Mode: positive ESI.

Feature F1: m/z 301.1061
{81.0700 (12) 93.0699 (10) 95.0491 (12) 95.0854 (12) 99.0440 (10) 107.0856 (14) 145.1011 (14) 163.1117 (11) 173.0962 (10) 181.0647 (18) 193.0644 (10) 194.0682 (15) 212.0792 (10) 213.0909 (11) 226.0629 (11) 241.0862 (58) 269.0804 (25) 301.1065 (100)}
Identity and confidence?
Ion formula probably C17H17O5+. Confidence 0.59. Retention 4.0 min.
Peaks: m/z 301.1065 C17H17O5+ precursor | m/z 269.0804 C16H13O4+ | m/z 241.0862 C15H13O3+ | m/z 226.0629 C14H10O3+• | m/z 213.0909 C14H13O2+ | m/z 193.0644 C14H9O+ | m/z 181.0647 C13H9O+ | m/z 173.0962 C12H13O+ | m/z 145.1011 C11H13+ | m/z 107.0856 C8H11+ | m/z 99.0440 C5H7O2+ | m/z 95.0854 C7H11+ | m/z 95.0491 C6H7O+ | m/z 93.0699 C7H9+ | m/z 81.0700 C6H9+

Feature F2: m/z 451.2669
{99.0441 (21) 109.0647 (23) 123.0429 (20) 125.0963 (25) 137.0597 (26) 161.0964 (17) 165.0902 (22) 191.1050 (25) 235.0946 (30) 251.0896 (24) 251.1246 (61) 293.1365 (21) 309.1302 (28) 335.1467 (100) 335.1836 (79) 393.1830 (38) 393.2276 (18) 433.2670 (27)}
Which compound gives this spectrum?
Tentative formulas, best first: C23H40NaO7+ (score 0.10, explains 77%). By mass alone: 99.0441 C5H7O2+. Retention 4.0 min.

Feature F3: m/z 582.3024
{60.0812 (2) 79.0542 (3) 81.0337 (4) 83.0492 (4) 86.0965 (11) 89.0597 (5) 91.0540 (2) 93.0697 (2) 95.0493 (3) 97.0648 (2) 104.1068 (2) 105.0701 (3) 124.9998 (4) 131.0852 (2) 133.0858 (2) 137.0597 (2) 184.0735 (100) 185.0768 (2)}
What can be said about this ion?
Tentative formulas, best first: C31H45NNaO8+ (score 0.19, explains 96%). By mass alone: 89.0597 C4H9O2+, 86.0965 C5H12N+. Retention 4.0 min.

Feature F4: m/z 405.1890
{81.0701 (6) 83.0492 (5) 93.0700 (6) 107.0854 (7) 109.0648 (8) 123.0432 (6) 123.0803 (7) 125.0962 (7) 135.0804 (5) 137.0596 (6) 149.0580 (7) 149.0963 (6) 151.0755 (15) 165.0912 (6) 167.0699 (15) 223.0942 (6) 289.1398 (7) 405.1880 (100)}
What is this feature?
Ion formula probably C20H30NaO7+. Confidence 0.59. Retention 4.0 min.
Peaks: m/z 405.1880 C20H30NaO7+ precursor | m/z 289.1398 C15H22NaO4+ | m/z 223.0942 C10H16NaO4+ | m/z 167.0699 C9H11O3+ | m/z 165.0912 C10H13O2+ | m/z 151.0755 C9H11O2+ | m/z 149.0963 C10H13O+ | m/z 149.0580 C7H10NaO2+ | m/z 137.0596 C8H9O2+ | m/z 135.0804 C9H11O+ | m/z 123.0432 C7H7O2+ | m/z 109.0648 C7H9O+ | m/z 107.0854 C8H11+ | m/z 93.0700 C7H9+ | m/z 83.0492 C5H7O+ | m/z 81.0701 C6H9+

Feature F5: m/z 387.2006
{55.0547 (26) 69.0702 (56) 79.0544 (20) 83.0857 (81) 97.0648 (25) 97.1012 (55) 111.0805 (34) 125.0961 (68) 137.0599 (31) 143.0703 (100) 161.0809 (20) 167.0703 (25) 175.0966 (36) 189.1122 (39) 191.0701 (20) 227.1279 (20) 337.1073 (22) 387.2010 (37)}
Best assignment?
Ion C19H31O8+, likely [M+H]+ of C19H30O8; structure open. Confidence 0.79. Retention 4.1 min.
Peaks: m/z 387.2010 C19H31O8+ precursor | m/z 227.1279 C12H19O4+ | m/z 191.0701 C11H11O3+ | m/z 189.1122 C9H17O4+ | m/z 175.0966 C8H15O4+ | m/z 167.0703 C9H11O3+ | m/z 161.0809 C7H13O4+ | m/z 143.0703 C7H11O3+ | m/z 137.0599 C8H9O2+ | m/z 111.0805 C7H11O+ | m/z 97.1012 C7H13+ | m/z 97.0648 C6H9O+ | m/z 83.0857 C6H11+ | m/z 79.0544 C6H7+ | m/z 69.0702 C5H9+ | m/z 55.0547 C4H7+

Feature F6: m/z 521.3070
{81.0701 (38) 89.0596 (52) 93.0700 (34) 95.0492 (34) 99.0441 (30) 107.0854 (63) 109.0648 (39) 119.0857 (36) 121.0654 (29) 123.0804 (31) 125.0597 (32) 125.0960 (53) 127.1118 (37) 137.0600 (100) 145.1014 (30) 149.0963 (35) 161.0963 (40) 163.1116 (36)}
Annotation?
Tentative formulas, best first: C24H45N2O10+ (score 0.30, explains 100%). By mass alone: 149.0963 C10H13O+, 145.1014 C11H13+, 127.1118 C8H15O+, 121.0654 C8H9O+, 119.0857 C9H11+, 109.0648 C7H9O+, 107.0854 C8H11+, 99.0441 C5H7O2+, 95.0492 C6H7O+, 93.0700 C7H9+, 89.0596 C4H9O2+, 81.0701 C6H9+. Often a marker: 89.0596 (polyethylene glycol unit); isomers are possible. Retention 4.0 min.

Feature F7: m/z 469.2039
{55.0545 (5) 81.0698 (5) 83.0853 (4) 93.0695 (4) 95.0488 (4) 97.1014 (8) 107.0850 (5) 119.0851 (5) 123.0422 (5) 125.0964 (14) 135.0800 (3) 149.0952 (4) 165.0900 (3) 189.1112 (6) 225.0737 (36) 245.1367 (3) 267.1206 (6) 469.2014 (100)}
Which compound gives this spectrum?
By mass alone: 119.0851 C9H11+, 107.0850 C8H11+, 97.1014 C7H13+, 93.0695 C7H9+, 83.0853 C6H11+, 81.0698 C6H9+, 55.0545 C4H7+. Retention 4.0 min.

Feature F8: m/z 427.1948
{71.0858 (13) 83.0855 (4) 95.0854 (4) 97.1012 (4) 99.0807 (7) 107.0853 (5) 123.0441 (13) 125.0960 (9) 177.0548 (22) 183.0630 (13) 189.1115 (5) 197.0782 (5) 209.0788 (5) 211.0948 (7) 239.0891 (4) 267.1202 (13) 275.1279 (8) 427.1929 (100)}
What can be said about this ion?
Ion formula probably C19H32NaO9+. This scan alone may not settle the call. Confidence 0.64. Retention 4.1 min.
Peaks: m/z 427.1929 C19H32NaO9+ precursor | m/z 275.1279 C16H19O4+ | m/z 267.1202 C12H20NaO5+ | m/z 239.0891 C10H16NaO5+ | m/z 211.0948 C9H16NaO4+ | m/z 209.0788 C9H14NaO4+ | m/z 197.0782 C8H14NaO4+ | m/z 189.1115 C9H17O4+ | m/z 183.0630 C7H12NaO4+ | m/z 177.0548 C10H9O3+ | m/z 123.0441 C7H7O2+ | m/z 107.0853 C8H11+ | m/z 99.0807 C6H11O+ | m/z 97.1012 C7H13+ | m/z 95.0854 C7H11+ | m/z 83.0855 C6H11+ | m/z 71.0858 C5H11+

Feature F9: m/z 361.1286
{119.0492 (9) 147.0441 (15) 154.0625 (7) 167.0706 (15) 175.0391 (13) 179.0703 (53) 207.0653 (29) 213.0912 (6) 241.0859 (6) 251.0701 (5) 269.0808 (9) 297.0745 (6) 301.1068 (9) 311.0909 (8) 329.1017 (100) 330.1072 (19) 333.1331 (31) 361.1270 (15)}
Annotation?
Ion C19H21O7+, likely [M+H]+ of C19H20O7; structure open. Confidence 0.74. Retention 4.0 min.
Peaks: m/z 361.1270 C19H21O7+ precursor | m/z 333.1331 C18H21O6+ | m/z 329.1017 C18H17O6+ | m/z 311.0909 C18H15O5+ | m/z 301.1068 C17H17O5+ | m/z 297.0745 C17H13O5+ | m/z 269.0808 C16H13O4+ | m/z 251.0701 C16H11O3+ | m/z 241.0859 C15H13O3+ | m/z 213.0912 C14H13O2+ | m/z 207.0653 C11H11O4+ | m/z 179.0703 C10H11O3+ | m/z 175.0391 C10H7O3+ | m/z 167.0706 C9H11O3+ | m/z 147.0441 C9H7O2+ | m/z 119.0492 C8H7O+

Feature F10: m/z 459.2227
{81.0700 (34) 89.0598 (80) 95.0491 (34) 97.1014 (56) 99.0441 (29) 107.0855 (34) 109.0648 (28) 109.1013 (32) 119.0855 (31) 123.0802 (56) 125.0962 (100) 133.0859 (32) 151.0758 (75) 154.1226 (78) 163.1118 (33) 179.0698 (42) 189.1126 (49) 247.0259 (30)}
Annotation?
Ion C22H35O10+, likely [M+H]+ of C22H34O10; structure open. Confidence 0.81. Retention 4.0 min.
Peaks: m/z 189.1126 C9H17O4+ | m/z 179.0698 C10H11O3+ | m/z 163.1118 C11H15O+ | m/z 151.0758 C9H11O2+ | m/z 133.0859 C6H13O3+ | m/z 119.0855 C9H11+ | m/z 109.1013 C8H13+ | m/z 109.0648 C7H9O+ | m/z 107.0855 C8H11+ | m/z 99.0441 C5H7O2+ | m/z 97.1014 C7H13+ | m/z 95.0491 C6H7O+ | m/z 89.0598 C4H9O2+ | m/z 81.0700 C6H9+

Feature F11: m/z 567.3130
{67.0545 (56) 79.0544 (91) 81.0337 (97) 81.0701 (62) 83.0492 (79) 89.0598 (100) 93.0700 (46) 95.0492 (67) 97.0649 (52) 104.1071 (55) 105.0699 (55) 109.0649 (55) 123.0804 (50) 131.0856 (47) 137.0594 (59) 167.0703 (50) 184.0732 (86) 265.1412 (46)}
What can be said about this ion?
Tentative formulas, best first: C25H47N2O12+ (score 0.21, explains 96%). By mass alone: 131.0856 C10H11+, 109.0649 C7H9O+, 105.0699 C8H9+, 104.1071 C5H14NO+, 97.0649 C6H9O+, 95.0492 C6H7O+, 93.0700 C7H9+, 89.0598 C4H9O2+, 83.0492 C5H7O+, 81.0701 C6H9+, 81.0337 C5H5O+, 79.0544 C6H7+, 67.0545 C5H7+. Often a marker: 104.1071 (choline), 89.0598 (polyethylene glycol unit); isomers are possible. Retention 4.0 min.

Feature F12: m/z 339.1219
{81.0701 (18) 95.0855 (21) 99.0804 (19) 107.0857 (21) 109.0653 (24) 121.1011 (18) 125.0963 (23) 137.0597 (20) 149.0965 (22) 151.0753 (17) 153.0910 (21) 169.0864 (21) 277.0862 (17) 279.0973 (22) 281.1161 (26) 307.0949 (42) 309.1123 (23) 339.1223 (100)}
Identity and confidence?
Ion formula probably C20H19O5+. Confidence 0.86. Retention 4.0 min.
Peaks: m/z 339.1223 C20H19O5+ precursor | m/z 309.1123 C19H17O4+ | m/z 281.1161 C18H17O3+ | m/z 277.0862 C18H13O3+ | m/z 169.0864 C9H13O3+ | m/z 153.0910 C9H13O2+ | m/z 151.0753 C9H11O2+ | m/z 149.0965 C10H13O+ | m/z 137.0597 C8H9O2+ | m/z 121.1011 C9H13+ | m/z 109.0653 C7H9O+ | m/z 107.0857 C8H11+ | m/z 99.0804 C6H11O+ | m/z 95.0855 C7H11+ | m/z 81.0701 C6H9+

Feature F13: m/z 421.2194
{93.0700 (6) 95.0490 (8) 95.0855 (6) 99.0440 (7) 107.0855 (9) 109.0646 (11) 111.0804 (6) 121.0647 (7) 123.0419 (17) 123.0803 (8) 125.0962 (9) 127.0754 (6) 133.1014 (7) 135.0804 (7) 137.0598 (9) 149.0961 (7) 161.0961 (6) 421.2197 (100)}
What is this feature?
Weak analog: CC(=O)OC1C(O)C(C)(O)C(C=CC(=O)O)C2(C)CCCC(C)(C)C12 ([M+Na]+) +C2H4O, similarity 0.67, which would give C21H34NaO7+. Tentative formulas, best first: C21H34NaO7+ (score 0.17, explains 100%). By mass alone: 149.0961 C10H13O+, 135.0804 C9H11O+, 133.1014 C10H13+, 127.0754 C7H11O2+, 111.0804 C7H11O+, 107.0855 C8H11+, 95.0855 C7H11+, 93.0700 C7H9+. Retention 4.0 min.

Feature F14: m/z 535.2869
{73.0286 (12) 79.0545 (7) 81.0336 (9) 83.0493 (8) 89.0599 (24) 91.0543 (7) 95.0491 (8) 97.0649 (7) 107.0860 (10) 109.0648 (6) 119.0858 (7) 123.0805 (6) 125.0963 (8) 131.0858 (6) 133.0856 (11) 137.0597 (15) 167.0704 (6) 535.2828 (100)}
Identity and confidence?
Tentative formulas, best first: C29H43O9+ (score 0.21, explains 100%). By mass alone: 131.0858 C10H11+, 119.0858 C9H11+, 109.0648 C7H9O+, 107.0860 C8H11+, 97.0649 C6H9O+, 95.0491 C6H7O+, 91.0543 C7H7+, 89.0599 C4H9O2+, 83.0493 C5H7O+, 81.0336 C5H5O+, 79.0545 C6H7+, 73.0286 C3H5O2+. Often a marker: 91.0543 (benzyl or tropylium), 89.0599 (polyethylene glycol unit); isomers are possible. Retention 4.0 min.

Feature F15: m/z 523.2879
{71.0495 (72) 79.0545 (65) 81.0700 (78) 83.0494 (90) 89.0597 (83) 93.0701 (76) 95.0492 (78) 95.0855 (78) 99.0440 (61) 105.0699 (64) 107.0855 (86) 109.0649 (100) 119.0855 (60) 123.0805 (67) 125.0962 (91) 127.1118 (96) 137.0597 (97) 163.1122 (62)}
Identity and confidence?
Tentative formulas, best first: C28H43O9+ (score 0.38, explains 100%). By mass alone: 163.1122 C11H15O+, 127.1118 C8H15O+, 119.0855 C9H11+, 109.0649 C7H9O+, 107.0855 C8H11+, 105.0699 C8H9+, 95.0855 C7H11+, 95.0492 C6H7O+, 93.0701 C7H9+, 89.0597 C4H9O2+, 83.0494 C5H7O+, 81.0700 C6H9+, 79.0545 C6H7+, 71.0495 C4H7O+. Often a marker: 89.0597 (polyethylene glycol unit); isomers are possible. Retention 3.9 min.

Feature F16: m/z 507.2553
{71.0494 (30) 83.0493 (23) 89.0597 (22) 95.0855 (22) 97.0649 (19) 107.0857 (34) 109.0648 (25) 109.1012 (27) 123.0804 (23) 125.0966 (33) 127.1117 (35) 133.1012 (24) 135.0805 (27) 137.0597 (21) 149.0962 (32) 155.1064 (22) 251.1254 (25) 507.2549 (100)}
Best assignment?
Ion C25H40NaO9+, likely [M+Na]+ of C25H40O9; structure open. This scan alone may not settle the call. Confidence 0.71. Retention 4.0 min.
Peaks: m/z 507.2549 C25H40NaO9+ precursor | m/z 251.1254 C12H20NaO4+ | m/z 155.1064 C9H15O2+ | m/z 149.0962 C10H13O+ | m/z 137.0597 C8H9O2+ | m/z 135.0805 C9H11O+ | m/z 133.1012 C10H13+ | m/z 127.1117 C8H15O+ | m/z 109.1012 C8H13+ | m/z 109.0648 C7H9O+ | m/z 107.0857 C8H11+ | m/z 97.0649 C6H9O+ | m/z 95.0855 C7H11+ | m/z 89.0597 C4H9O2+ | m/z 83.0493 C5H7O+ | m/z 71.0494 C4H7O+

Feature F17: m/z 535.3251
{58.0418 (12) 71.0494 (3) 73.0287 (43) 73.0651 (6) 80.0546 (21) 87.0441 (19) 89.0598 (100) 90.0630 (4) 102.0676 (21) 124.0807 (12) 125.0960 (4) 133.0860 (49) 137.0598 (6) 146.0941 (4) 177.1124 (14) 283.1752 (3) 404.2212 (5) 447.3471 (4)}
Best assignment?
Tentative formulas, best first: C30H47O8+ (score 0.51, explains 86%). Under C30H47O8+: fragment formulas: 137.0598 C8H9O2+, 87.0441 C4H7O2+, 73.0651 C4H9O+, 73.0287 C3H5O2+. Retention 3.9 min.

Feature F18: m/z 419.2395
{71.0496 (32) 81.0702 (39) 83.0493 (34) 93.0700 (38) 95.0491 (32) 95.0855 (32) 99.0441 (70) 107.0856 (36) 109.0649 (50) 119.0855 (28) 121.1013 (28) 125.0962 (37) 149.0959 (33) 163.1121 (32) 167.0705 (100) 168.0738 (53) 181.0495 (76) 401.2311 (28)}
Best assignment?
Tentative formulas, best first: C22H36NaO6+ (score 0.22, explains 94%). Precursor loses H2O to 401.2311. By mass alone: 163.1121 C11H15O+, 121.1013 C9H13+, 119.0855 C9H11+, 109.0649 C7H9O+, 107.0856 C8H11+, 99.0441 C5H7O2+, 95.0855 C7H11+, 93.0700 C7H9+, 83.0493 C5H7O+, 81.0702 C6H9+, 71.0496 C4H7O+. Retention 4.1 min.

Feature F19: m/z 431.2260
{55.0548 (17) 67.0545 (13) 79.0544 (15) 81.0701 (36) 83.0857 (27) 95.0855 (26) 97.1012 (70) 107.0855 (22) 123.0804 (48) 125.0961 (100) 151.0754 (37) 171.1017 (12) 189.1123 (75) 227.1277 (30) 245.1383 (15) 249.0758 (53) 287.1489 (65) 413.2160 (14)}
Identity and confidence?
Ion formula probably C21H35O9+. Retention 4.0 min.
Peaks: m/z 413.2160 C21H33O8+ | m/z 287.1489 C14H23O6+ | m/z 245.1383 C12H21O5+ | m/z 227.1277 C12H19O4+ | m/z 189.1123 C9H17O4+ | m/z 171.1017 C9H15O3+ | m/z 151.0754 C9H11O2+ | m/z 107.0855 C8H11+ | m/z 97.1012 C7H13+ | m/z 95.0855 C7H11+ | m/z 83.0857 C6H11+ | m/z 81.0701 C6H9+ | m/z 79.0544 C6H7+ | m/z 67.0545 C5H7+ | m/z 55.0548 C4H7+

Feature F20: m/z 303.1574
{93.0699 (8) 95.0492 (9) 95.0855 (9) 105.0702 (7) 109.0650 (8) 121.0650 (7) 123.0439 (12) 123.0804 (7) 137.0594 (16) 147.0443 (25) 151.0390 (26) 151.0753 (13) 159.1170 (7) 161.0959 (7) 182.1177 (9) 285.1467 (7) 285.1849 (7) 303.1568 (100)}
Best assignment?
Ion formula probably C16H24NaO4+. This scan alone may not settle the call. Confidence 0.59. Retention 4.0 min.
Peaks: m/z 303.1568 C16H24NaO4+ precursor | m/z 285.1467 C16H22NaO3+ | m/z 161.0959 C11H13O+ | m/z 159.1170 C12H15+ | m/z 151.0753 C9H11O2+ | m/z 151.0390 C8H7O3+ | m/z 147.0443 C9H7O2+ | m/z 137.0594 C8H9O2+ | m/z 123.0439 C7H7O2+ | m/z 121.0650 C8H9O+ | m/z 109.0650 C7H9O+ | m/z 105.0702 C8H9+ | m/z 95.0855 C7H11+ | m/z 95.0492 C6H7O+ | m/z 93.0699 C7H9+

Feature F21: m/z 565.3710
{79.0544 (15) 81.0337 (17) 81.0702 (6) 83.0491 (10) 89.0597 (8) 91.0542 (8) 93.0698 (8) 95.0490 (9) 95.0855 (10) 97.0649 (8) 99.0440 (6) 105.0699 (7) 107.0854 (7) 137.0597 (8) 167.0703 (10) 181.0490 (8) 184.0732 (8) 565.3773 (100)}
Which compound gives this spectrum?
By mass alone: 107.0854 C8H11+, 105.0699 C8H9+, 97.0649 C6H9O+, 95.0855 C7H11+, 93.0698 C7H9+, 91.0542 C7H7+, 89.0597 C4H9O2+, 83.0491 C5H7O+, 81.0702 C6H9+, 81.0337 C5H5O+, 79.0544 C6H7+. Often a marker: 91.0542 (benzyl or tropylium), 89.0597 (polyethylene glycol unit); isomers are possible. Retention 4.0 min.

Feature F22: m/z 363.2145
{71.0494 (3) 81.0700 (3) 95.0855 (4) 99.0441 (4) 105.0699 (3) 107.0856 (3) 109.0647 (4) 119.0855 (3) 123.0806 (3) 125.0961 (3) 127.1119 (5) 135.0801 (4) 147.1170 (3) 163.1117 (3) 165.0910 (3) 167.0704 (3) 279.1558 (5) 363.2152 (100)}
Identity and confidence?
Ion formula probably C21H31O5+. This scan alone may not settle the call. Confidence 0.69. Retention 4.0 min.
Peaks: m/z 363.2152 C21H31O5+ precursor | m/z 167.0704 C9H11O3+ | m/z 165.0910 C10H13O2+ | m/z 163.1117 C11H15O+ | m/z 147.1170 C11H15+ | m/z 135.0801 C9H11O+ | m/z 127.1119 C8H15O+ | m/z 119.0855 C9H11+ | m/z 109.0647 C7H9O+ | m/z 107.0856 C8H11+ | m/z 105.0699 C8H9+ | m/z 99.0441 C5H7O2+ | m/z 95.0855 C7H11+ | m/z 81.0700 C6H9+ | m/z 71.0494 C4H7O+

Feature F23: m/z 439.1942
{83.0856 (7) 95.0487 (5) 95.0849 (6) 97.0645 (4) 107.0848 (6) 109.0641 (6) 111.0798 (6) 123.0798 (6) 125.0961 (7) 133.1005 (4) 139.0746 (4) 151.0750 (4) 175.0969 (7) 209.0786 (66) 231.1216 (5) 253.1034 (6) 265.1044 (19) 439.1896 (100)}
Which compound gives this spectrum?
Tentative formulas, best first: C20H32NaO9+ (score 0.12, explains 92%). By mass alone: 133.1005 C10H13+, 107.0848 C8H11+, 95.0849 C7H11+, 83.0856 C6H11+. Retention 4.0 min.

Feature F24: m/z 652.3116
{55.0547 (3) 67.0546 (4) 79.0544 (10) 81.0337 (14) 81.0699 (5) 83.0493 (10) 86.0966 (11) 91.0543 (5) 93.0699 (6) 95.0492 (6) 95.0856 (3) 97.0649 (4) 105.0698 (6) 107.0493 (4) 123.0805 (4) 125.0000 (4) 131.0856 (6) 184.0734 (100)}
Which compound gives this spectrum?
Tentative formulas, best first: C36H46NO10+ (score 0.35, explains 93%). By mass alone: 131.0856 C10H11+, 105.0698 C8H9+, 95.0492 C6H7O+, 93.0699 C7H9+, 91.0543 C7H7+, 86.0966 C5H12N+, 83.0493 C5H7O+, 81.0699 C6H9+, 81.0337 C5H5O+, 79.0544 C6H7+. Retention 4.0 min.

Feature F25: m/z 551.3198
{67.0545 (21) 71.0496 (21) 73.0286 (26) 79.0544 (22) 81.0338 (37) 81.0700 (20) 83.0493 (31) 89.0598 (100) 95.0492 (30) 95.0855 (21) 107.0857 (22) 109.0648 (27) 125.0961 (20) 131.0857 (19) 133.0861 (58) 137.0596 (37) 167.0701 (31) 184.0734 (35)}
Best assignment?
Tentative formulas, best first: C30H47O9+ (score 0.67, explains 100%). Under C30H47O9+: main product ions: 167.0701 C9H11O3+, 137.0596 C8H9O2+, 133.0861 C6H13O3+, 131.0857 C10H11+, 109.0648 C7H9O+, 107.0857 C8H11+, 95.0855 C7H11+, 95.0492 C6H7O+, 89.0598 C4H9O2+, 83.0493 C5H7O+, 81.0700 C6H9+, 81.0338 C5H5O+, 79.0544 C6H7+, 73.0286 C3H5O2+, 71.0496 C4H7O+, 67.0545 C5H7+. Retention 3.9 min.

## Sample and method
Instrument: Q Exactive
Sample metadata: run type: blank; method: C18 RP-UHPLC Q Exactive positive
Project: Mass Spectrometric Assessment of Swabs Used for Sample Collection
Tags: Swab, metabolomics, GNPS, feces
MassIVE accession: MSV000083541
